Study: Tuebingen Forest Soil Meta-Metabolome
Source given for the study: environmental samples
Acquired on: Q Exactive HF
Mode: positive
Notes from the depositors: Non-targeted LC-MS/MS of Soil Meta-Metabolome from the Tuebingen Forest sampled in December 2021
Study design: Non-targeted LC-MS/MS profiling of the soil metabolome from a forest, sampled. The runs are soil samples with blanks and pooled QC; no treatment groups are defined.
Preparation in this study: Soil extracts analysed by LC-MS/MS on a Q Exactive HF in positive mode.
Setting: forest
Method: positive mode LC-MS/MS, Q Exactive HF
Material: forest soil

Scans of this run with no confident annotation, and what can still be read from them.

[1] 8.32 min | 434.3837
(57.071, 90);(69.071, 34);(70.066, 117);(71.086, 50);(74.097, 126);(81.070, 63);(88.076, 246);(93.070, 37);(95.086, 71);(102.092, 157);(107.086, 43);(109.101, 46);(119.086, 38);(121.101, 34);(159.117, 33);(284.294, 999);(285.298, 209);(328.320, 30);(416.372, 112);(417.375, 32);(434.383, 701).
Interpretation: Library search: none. Ranked ion formulas (unconfirmed): C24H52NO5+ (score 0.88, explains 64%). Under C24H52NO5+: peaks explained: 284.294 C18H38NO+, 109.101 C8H13+, 107.086 C8H11+, 102.092 C5H12NO+, 95.086 C7H11+, 88.076 C4H10NO+, 81.070 C6H9+, 74.097 C4H12N+, 71.086 C5H11+, 70.066 C4H8N+, 57.071 C4H9+.

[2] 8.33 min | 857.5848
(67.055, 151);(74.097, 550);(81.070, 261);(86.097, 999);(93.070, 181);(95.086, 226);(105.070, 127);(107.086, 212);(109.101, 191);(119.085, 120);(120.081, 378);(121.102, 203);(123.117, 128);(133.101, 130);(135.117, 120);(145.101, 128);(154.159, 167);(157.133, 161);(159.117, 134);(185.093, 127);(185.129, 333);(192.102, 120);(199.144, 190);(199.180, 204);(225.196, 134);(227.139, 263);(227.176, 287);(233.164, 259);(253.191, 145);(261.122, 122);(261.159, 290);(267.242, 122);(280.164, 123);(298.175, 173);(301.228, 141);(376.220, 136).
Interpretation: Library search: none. No formula scored well. Low-mass fragments fit 157.133 C8H17N2O+, 154.159 C10H20N+, 120.081 C8H10N+, 119.085 C9H11+, 109.101 C8H13+, 107.086 C8H11+, 105.070 C8H9+, 95.086 C7H11+, 93.070 C7H9+, 86.097 C5H12N+, 81.070 C6H9+. Commonly read as 120.081 (phenylalanine immonium), 86.097 (leucine or isoleucine immonium), though other structures fit.

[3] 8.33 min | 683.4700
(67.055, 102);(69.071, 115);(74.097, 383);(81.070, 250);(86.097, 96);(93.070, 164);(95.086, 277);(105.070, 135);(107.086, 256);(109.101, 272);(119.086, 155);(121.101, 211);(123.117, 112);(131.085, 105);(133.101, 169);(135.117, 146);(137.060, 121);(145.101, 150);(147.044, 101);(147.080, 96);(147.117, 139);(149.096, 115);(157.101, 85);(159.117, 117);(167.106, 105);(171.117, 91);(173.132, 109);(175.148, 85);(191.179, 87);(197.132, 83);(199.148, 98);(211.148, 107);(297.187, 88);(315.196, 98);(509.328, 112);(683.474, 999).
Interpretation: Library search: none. No formula scored well. Low-mass fragments fit 171.117 C13H15+, 157.101 C12H13+, 147.080 C10H11O+, 119.086 C9H11+, 109.101 C8H13+, 107.086 C8H11+, 105.070 C8H9+, 95.086 C7H11+, 93.070 C7H9+, 86.097 C5H12N+, 81.070 C6H9+, 74.097 C4H12N+. Commonly read as 86.097 (leucine or isoleucine immonium), though other structures fit.

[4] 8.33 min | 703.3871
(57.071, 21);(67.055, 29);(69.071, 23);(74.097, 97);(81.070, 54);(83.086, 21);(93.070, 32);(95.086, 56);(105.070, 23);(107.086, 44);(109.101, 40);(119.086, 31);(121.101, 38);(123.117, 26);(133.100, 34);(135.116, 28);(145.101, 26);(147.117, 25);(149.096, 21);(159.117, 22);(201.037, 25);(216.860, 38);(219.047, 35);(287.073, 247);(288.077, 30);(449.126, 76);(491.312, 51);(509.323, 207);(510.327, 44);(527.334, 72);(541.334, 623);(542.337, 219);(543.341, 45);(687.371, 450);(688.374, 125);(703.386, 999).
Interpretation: C33H60NaO14+; most likely C33H60O14 as [M+Na]+. No structure assigned. This ion alone may not settle the call.
Annotated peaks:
- 67.055 C5H7+
- 81.070 C6H9+
- 93.070 C7H9+
- 95.086 C7H11+
- 107.086 C8H11+
- 109.101 C8H13+
- 119.086 C9H11+
- 201.037 C6H10NaO6+
- 287.073 C10H16NaO8+
- 449.126 C16H26NaO13+
- 541.334 C27H50NaO9+ loss of C6H10O5
- 703.386 C33H60NaO14+ precursor

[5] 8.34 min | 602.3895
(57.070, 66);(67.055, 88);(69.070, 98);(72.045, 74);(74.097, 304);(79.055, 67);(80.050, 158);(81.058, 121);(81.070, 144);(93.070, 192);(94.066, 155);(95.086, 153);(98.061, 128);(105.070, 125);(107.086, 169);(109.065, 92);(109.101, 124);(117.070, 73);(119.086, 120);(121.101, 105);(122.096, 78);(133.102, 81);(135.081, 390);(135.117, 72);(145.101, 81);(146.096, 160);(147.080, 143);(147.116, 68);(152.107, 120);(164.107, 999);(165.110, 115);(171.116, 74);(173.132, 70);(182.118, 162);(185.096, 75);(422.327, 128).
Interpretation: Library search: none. No formula scored well. Neutral losses: C6H12O6 to 422.327. Low-mass fragments fit 173.132 C13H17+, 164.107 C10H14NO+, 152.107 C9H14NO+, 135.081 C9H11O+, 122.096 C8H12N+, 119.086 C9H11+, 117.070 C9H9+, 109.101 C8H13+, 109.065 C7H9O+, 107.086 C8H11+, 105.070 C8H9+, 98.061 C5H8NO+, 95.086 C7H11+, 94.066 C6H8N+, 93.070 C7H9+, 81.070 C6H9+, 80.050 C5H6N+, 79.055 C6H7+, 72.045 C3H6NO+.

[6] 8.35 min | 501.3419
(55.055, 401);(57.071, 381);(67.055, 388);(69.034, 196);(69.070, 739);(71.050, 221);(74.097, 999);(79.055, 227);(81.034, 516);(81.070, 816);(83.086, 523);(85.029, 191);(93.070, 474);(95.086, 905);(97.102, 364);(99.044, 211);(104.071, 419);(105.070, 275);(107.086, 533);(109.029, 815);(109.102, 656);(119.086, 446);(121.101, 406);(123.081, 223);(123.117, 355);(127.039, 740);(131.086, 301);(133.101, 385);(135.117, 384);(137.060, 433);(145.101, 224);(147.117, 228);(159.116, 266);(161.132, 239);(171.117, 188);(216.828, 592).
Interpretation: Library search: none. No formula scored well. Low-mass fragments fit 171.117 C13H15+, 127.039 C6H7O3+, 123.081 C8H11O+, 119.086 C9H11+, 109.102 C8H13+, 109.029 C6H5O2+, 107.086 C8H11+, 105.070 C8H9+, 104.071 C4H10NO2+, 99.044 C5H7O2+, 97.102 C7H13+, 95.086 C7H11+, 93.070 C7H9+, 85.029 C4H5O2+, 83.086 C6H11+, 81.070 C6H9+, 79.055 C6H7+, 71.050 C4H7O+, 69.034 C4H5O+.

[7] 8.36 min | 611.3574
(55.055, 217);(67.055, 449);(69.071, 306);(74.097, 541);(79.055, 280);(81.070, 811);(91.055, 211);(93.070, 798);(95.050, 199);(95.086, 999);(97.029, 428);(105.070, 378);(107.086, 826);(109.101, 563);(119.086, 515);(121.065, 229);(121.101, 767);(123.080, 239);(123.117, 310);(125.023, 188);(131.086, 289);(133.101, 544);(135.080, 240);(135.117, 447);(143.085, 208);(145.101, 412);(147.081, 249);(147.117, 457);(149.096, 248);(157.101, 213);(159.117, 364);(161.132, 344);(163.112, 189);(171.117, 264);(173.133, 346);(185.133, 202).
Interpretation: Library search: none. No formula scored well. Low-mass fragments fit 173.133 C13H17+, 171.117 C13H15+, 163.112 C11H15O+, 161.132 C12H17+, 157.101 C12H13+, 149.096 C10H13O+, 143.085 C11H11+, 135.080 C9H11O+, 125.023 C6H5O3+, 123.080 C8H11O+, 121.065 C8H9O+, 119.086 C9H11+, 109.101 C8H13+, 107.086 C8H11+, 105.070 C8H9+, 97.029 C5H5O2+, 95.086 C7H11+, 95.050 C6H7O+, 93.070 C7H9+, 91.055 C7H7+, 81.070 C6H9+, 79.055 C6H7+. Commonly read as 91.055 (benzyl or tropylium), though other structures fit.

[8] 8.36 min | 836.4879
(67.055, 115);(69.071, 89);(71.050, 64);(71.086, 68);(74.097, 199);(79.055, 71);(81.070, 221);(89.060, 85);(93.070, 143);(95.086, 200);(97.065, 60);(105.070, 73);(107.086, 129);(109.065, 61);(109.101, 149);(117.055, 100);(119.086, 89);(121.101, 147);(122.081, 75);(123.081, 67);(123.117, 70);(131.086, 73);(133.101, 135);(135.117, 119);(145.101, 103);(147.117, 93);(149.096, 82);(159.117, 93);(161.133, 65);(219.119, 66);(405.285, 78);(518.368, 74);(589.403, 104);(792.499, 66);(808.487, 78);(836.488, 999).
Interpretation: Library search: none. No formula scored well. Neutral losses: CO2 to 792.499. Low-mass fragments fit 161.133 C12H17+, 149.096 C10H13O+, 123.081 C8H11O+, 122.081 C4H12NO3+, 119.086 C9H11+, 117.055 C5H9O3+, 109.101 C8H13+, 109.065 C7H9O+, 107.086 C8H11+, 105.070 C8H9+, 97.065 C6H9O+, 95.086 C7H11+, 93.070 C7H9+, 89.060 C4H9O2+, 79.055 C6H7+, 71.050 C4H7O+. Commonly read as 89.060 (polyethylene glycol unit), though other structures fit.

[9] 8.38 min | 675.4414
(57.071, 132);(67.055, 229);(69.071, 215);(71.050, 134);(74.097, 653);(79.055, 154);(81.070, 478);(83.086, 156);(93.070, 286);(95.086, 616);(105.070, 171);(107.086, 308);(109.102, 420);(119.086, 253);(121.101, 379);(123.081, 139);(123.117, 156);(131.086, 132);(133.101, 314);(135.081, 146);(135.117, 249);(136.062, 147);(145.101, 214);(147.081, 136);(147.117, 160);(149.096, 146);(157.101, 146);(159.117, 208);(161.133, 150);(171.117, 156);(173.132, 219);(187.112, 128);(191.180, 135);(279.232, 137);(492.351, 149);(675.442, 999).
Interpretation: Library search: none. No formula scored well. Low-mass fragments fit 173.132 C13H17+, 171.117 C13H15+, 161.133 C12H17+, 157.101 C12H13+, 149.096 C10H13O+, 136.062 C5H6N5+, 135.081 C9H11O+, 123.081 C8H11O+, 119.086 C9H11+, 109.102 C8H13+, 107.086 C8H11+, 105.070 C8H9+, 95.086 C7H11+, 93.070 C7H9+, 74.097 C4H12N+. Commonly read as 136.062 (protonated adenine), though other structures fit.

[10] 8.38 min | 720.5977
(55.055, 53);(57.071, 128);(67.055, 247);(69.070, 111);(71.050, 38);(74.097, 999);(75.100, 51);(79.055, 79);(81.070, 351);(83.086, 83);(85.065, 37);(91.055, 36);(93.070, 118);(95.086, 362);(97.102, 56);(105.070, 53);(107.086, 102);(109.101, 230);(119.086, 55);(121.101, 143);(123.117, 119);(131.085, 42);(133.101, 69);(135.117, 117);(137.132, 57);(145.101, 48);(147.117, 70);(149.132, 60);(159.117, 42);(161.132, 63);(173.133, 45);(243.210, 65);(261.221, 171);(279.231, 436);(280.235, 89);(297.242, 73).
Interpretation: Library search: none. Ranked ion formulas (unconfirmed): C40H82NO9+ (score 0.87, explains 82%). Under C40H82NO9+: assigned ions: 297.242 C18H33O3+, 279.231 C18H31O2+, 261.221 C18H29O+, 243.210 C18H27+, 173.133 C13H17+, 161.132 C12H17+, 149.132 C11H17+, 137.132 C10H17+, 119.086 C9H11+, 109.101 C8H13+, 107.086 C8H11+, 105.070 C8H9+, 97.102 C7H13+, 95.086 C7H11+, 93.070 C7H9+, 83.086 C6H11+, 81.070 C6H9+, 79.055 C6H7+, 74.097 C4H12N+, 69.070 C5H9+, 67.055 C5H7+, 57.071 C4H9+, 55.055 C4H7+.

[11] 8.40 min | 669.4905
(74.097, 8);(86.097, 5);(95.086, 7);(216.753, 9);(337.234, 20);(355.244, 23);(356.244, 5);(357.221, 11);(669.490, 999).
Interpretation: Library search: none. No formula scored well. Low-mass fragments fit 95.086 C7H11+, 86.097 C5H12N+. Commonly read as 86.097 (leucine or isoleucine immonium), though other structures fit.

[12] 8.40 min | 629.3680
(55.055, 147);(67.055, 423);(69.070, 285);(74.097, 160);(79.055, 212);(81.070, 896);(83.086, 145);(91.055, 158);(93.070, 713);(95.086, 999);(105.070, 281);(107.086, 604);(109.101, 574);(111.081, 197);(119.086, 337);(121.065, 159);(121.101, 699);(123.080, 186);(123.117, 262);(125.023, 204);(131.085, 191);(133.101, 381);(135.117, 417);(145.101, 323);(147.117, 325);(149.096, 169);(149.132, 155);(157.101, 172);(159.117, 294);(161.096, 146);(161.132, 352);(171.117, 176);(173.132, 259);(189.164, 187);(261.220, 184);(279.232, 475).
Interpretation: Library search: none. No formula scored well. Low-mass fragments fit 173.132 C13H17+, 171.117 C13H15+, 161.132 C12H17+, 157.101 C12H13+, 149.132 C11H17+, 149.096 C10H13O+, 125.023 C6H5O3+, 123.080 C8H11O+, 121.065 C8H9O+, 119.086 C9H11+, 111.081 C7H11O+, 109.101 C8H13+, 107.086 C8H11+, 105.070 C8H9+, 95.086 C7H11+, 93.070 C7H9+, 91.055 C7H7+, 83.086 C6H11+, 81.070 C6H9+, 79.055 C6H7+. Commonly read as 91.055 (benzyl or tropylium), though other structures fit.

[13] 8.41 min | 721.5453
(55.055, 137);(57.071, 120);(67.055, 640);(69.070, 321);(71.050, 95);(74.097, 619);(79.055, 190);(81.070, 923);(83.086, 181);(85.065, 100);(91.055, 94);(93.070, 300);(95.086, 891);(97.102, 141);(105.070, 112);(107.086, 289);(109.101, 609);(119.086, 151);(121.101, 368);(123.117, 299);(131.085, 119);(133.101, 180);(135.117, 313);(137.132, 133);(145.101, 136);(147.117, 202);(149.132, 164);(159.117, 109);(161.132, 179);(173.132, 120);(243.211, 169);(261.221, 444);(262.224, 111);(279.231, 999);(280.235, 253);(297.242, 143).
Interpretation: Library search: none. No formula scored well. Low-mass fragments fit 173.132 C13H17+, 161.132 C12H17+, 149.132 C11H17+, 137.132 C10H17+, 119.086 C9H11+, 109.101 C8H13+, 107.086 C8H11+, 105.070 C8H9+, 97.102 C7H13+, 95.086 C7H11+, 93.070 C7H9+, 91.055 C7H7+, 85.065 C5H9O+, 83.086 C6H11+, 81.070 C6H9+, 79.055 C6H7+, 74.097 C4H12N+, 71.050 C4H7O+.

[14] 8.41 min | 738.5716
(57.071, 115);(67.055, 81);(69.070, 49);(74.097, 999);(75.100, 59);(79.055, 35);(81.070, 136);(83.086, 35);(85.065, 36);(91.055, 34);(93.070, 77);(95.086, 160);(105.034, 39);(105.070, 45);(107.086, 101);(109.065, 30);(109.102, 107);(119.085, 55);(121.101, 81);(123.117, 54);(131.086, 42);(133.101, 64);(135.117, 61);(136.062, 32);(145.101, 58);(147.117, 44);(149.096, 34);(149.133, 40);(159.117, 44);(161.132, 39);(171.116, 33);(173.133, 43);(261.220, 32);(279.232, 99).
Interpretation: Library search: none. No formula scored well. Low-mass fragments fit 119.085 C9H11+, 109.102 C8H13+, 107.086 C8H11+, 95.086 C7H11+, 93.070 C7H9+, 81.070 C6H9+.

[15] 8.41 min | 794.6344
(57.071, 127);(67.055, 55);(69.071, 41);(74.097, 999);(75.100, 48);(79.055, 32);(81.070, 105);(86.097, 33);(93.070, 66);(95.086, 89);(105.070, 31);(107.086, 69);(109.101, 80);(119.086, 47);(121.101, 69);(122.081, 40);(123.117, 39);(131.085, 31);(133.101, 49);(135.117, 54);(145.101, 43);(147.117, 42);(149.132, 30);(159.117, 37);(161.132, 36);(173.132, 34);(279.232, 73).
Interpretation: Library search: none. No formula scored well. Low-mass fragments fit 109.101 C8H13+, 107.086 C8H11+, 95.086 C7H11+, 93.070 C7H9+, 81.070 C6H9+, 74.097 C4H12N+.

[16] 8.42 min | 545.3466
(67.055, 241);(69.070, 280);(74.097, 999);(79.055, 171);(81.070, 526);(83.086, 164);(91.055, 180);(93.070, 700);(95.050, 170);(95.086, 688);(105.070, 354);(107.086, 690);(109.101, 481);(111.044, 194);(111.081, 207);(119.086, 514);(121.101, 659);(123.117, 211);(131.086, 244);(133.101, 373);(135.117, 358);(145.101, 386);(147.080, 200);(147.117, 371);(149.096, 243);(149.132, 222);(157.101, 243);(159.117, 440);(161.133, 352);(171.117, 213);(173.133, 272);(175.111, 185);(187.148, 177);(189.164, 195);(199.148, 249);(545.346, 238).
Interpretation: The ion is C32H49O7+.
Annotated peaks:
- 67.055 C5H7+
- 69.070 C5H9+
- 79.055 C6H7+
- 81.070 C6H9+
- 83.086 C6H11+
- 91.055 C7H7+
- 93.070 C7H9+
- 95.050 C6H7O+
- 95.086 C7H11+
- 105.070 C8H9+
- 107.086 C8H11+
- 109.101 C8H13+
- 111.044 C6H7O2+
- 111.081 C7H11O+
- 119.086 C9H11+
- 147.080 C10H11O+
- 149.096 C10H13O+
- 149.132 C11H17+
- 157.101 C12H13+
- 161.133 C12H17+
- 171.117 C13H15+
- 173.133 C13H17+
- 175.111 C12H15O+
- 187.148 C14H19+
- 189.164 C14H21+
- 199.148 C15H19+
- 545.346 C32H49O7+ precursor
